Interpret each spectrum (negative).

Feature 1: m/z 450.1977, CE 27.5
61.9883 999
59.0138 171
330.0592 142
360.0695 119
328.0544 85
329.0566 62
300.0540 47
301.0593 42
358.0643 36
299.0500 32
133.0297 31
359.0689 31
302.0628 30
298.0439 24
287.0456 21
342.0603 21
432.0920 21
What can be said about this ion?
Tentative formulas, best first: C19H32NO11- (score 0.32, explains 38%). By mass alone: 59.0138 C2H3O2-.

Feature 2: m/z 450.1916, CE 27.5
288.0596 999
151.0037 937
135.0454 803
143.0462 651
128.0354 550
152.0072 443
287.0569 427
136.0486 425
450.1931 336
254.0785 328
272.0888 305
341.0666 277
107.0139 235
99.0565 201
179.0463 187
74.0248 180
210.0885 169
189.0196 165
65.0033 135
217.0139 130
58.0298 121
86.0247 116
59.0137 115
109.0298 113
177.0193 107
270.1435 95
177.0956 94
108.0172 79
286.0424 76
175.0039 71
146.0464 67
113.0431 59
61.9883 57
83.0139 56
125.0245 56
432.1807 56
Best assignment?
Tentative formulas, best first: C18H32N3O8S- (score 0.37, explains 79%). By mass alone: 146.0464 C5H8NO4-, 143.0462 C5H7N2O3-, 128.0354 C5H6NO3-, 125.0245 C6H5O3-, 109.0298 C6H5O2-, 99.0565 C4H7N2O-, 86.0247 C3H4NO2-, 83.0139 C4H3O2-, 74.0248 C2H4NO2-, 59.0137 C2H3O2-, 58.0298 C2H4NO-. Possible markers: 74.0248 (glycinate).

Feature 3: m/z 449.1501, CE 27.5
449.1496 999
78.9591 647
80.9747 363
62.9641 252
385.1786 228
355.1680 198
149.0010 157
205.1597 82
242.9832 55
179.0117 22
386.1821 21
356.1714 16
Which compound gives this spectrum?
C19H31O8P2-; most likely C19H32O8P2 as [M-H]-. No structure assigned. Confidence 0.72.
Peaks: 78.9591 = O3P- | 80.9747 = H2O3P- | 149.0010 = C4H6O4P- | 205.1597 = C14H21O- | 242.9832 = C5H9O7P2- | 355.1680 = C18H28O5P- (CH3O3P lost) | 449.1496 = C19H31O8P2- precursor

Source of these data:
Source given for the study: Tamarindus indica
MS platform: Q Exactive
Dataset: Reference metabolome of Tamarindus indica, several tissues, redundant spectra removed
